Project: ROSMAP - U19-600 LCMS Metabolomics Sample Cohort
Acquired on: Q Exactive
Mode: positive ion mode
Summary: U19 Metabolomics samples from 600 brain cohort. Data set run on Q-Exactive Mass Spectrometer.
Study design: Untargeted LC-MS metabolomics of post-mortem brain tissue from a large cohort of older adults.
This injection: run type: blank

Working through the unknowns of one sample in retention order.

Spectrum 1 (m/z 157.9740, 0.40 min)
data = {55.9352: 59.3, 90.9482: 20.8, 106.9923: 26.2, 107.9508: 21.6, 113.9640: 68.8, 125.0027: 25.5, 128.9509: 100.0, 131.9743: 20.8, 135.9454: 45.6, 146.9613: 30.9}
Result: Reads as inorganic or metal-containing ion.

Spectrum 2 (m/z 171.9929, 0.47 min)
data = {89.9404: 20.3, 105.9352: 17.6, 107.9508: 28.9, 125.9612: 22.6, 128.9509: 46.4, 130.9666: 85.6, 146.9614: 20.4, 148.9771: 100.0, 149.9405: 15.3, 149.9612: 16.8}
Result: Reads as inorganic or metal-containing ion.

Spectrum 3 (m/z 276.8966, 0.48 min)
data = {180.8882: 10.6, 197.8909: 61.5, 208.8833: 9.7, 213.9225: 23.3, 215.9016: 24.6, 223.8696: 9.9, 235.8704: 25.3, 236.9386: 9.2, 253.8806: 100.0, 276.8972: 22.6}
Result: Reads as inorganic or metal-containing ion.
